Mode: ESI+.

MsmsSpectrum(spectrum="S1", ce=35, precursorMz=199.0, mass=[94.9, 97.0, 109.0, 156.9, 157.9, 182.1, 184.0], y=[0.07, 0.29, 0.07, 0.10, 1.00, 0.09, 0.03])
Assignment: Likely inorganic or metal-containing ion. RT = 32.8 min

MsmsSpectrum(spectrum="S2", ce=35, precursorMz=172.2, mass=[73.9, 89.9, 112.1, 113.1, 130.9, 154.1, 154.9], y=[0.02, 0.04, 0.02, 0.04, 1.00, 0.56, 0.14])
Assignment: Best ion formula, uncertain: C10H22NO+. RT = 33.6 min

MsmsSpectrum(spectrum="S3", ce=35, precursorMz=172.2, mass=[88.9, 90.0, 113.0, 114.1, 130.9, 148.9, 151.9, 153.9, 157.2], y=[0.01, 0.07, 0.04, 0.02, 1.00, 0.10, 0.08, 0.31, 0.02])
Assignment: Best ion formula, uncertain: C10H22NO+. RT = 33.2 min

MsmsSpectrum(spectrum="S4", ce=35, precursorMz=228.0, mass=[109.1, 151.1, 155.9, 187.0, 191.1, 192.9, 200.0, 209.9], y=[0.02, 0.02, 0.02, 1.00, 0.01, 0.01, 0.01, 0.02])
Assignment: Likely inorganic or metal-containing ion. RT = 34.2 min

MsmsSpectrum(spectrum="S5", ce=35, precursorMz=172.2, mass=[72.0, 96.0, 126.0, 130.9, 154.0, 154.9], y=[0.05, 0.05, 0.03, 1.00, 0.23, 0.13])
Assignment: Best ion formula, uncertain: C10H22NO+. RT = 32.2 min

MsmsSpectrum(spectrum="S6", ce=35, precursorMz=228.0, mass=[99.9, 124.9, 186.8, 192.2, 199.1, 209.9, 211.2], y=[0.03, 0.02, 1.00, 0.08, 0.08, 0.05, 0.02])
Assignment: Likely inorganic or metal-containing ion. RT = 33.8 min

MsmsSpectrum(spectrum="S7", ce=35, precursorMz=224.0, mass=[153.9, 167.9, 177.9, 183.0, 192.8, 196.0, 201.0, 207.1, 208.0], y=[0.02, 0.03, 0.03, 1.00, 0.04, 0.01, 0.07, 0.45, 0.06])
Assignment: Likely inorganic or metal-containing ion. RT = 32.7 min

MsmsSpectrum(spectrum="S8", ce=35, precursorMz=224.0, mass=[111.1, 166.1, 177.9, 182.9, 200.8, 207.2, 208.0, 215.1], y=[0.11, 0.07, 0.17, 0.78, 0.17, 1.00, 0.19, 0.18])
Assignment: Likely inorganic or metal-containing ion. This scan alone may not settle the call. The spectrum may be mixed. RT = 34.0 min

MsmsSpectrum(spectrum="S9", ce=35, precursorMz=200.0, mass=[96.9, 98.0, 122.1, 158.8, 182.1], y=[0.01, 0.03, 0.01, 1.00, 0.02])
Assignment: Likely inorganic or metal-containing ion. RT = 33.1 min

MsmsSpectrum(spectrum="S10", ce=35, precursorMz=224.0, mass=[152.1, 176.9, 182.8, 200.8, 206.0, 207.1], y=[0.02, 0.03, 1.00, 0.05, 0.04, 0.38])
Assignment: Likely inorganic or metal-containing ion. RT = 33.6 min

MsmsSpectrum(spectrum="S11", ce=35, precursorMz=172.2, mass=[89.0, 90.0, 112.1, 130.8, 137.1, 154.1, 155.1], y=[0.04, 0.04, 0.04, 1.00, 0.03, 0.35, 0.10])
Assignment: Best ion formula, uncertain: C10H22NO+. The spectrum may be mixed. RT = 34.1 min

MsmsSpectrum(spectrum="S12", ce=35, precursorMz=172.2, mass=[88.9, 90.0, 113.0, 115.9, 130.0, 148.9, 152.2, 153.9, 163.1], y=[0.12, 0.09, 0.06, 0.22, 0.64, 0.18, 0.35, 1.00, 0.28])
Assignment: Best ion formula, uncertain: C10H22NO+. The spectrum may be mixed. RT = 34.5 min

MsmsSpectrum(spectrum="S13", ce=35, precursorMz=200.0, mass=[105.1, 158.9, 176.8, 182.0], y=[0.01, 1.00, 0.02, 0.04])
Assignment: Likely inorganic or metal-containing ion. The spectrum may be mixed. RT = 34.8 min

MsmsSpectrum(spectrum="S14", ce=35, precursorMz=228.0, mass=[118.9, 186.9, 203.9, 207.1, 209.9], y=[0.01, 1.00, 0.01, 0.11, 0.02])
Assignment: Likely inorganic or metal-containing ion. RT = 35.2 min

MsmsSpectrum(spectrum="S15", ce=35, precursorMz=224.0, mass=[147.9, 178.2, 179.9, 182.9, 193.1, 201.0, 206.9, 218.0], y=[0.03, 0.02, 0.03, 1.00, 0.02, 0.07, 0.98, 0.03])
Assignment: Likely inorganic or metal-containing ion. RT = 34.8 min

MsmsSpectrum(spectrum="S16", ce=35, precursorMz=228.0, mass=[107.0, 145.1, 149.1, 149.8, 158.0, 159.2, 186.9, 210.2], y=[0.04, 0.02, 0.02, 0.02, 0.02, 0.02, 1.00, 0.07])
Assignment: Likely inorganic or metal-containing ion. RT = 32.9 min

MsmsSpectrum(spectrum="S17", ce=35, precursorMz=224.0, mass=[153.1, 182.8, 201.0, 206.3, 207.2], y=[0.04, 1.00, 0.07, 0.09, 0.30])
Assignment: Likely inorganic or metal-containing ion. This scan alone may not settle the call. The spectrum may be mixed. RT = 34.0 min

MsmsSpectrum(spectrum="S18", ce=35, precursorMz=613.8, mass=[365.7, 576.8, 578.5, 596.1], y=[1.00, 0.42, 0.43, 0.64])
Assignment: Likely inorganic or metal-containing ion. The spectrum may be mixed. RT = 34.3 min

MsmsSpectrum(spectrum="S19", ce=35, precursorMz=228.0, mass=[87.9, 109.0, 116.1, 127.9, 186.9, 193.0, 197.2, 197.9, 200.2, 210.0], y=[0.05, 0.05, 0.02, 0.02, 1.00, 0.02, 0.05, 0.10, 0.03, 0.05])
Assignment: Likely inorganic or metal-containing ion. RT = 32.5 min

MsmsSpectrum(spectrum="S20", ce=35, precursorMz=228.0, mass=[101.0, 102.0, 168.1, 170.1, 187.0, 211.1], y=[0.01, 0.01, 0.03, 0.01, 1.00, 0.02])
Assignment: Likely inorganic or metal-containing ion. RT = 33.4 min

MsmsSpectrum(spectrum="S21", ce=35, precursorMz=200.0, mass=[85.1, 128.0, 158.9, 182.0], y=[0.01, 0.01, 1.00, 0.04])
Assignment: Likely inorganic or metal-containing ion. RT = 35.3 min

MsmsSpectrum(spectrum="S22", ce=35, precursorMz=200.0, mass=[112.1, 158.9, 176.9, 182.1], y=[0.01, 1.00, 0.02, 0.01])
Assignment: Likely inorganic or metal-containing ion. RT = 33.5 min

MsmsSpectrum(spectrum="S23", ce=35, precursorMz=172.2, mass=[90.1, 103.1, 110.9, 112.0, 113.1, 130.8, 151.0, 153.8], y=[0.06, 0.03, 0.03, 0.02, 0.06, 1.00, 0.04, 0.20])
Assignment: Best ion formula, uncertain: C10H22NO+. The spectrum may be mixed. RT = 34.0 min

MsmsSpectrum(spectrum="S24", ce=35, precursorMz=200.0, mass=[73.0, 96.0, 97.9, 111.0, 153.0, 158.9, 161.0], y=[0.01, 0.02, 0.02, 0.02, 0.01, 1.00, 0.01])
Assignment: Likely inorganic or metal-containing ion. RT = 34.4 min

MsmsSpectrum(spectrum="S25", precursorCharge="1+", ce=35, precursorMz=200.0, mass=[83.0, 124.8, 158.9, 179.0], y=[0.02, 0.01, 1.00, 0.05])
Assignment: Likely inorganic or metal-containing ion. RT = 32.3 min

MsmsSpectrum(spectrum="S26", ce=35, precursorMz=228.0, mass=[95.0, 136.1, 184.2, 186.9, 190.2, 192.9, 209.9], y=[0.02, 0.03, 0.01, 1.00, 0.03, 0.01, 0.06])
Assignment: Likely inorganic or metal-containing ion. RT = 35.2 min

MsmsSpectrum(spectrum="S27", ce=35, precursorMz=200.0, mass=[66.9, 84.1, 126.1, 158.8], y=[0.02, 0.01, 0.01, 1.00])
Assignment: Likely inorganic or metal-containing ion. RT = 32.3 min

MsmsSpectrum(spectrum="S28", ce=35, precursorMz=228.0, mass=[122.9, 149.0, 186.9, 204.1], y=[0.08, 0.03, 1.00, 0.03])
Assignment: Likely inorganic or metal-containing ion. The spectrum may be mixed. RT = 33.8 min

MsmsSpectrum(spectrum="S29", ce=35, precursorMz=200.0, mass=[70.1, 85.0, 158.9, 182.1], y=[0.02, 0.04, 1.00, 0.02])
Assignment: Likely inorganic or metal-containing ion. RT = 34.0 min

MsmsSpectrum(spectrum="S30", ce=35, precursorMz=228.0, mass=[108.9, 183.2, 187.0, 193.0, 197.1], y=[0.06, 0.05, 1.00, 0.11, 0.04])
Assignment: Likely inorganic or metal-containing ion. RT = 32.0 min

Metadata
Acquired on: LTQ-FT (Thermo Fisher Scientific)
This injection: a blank or control run
Study: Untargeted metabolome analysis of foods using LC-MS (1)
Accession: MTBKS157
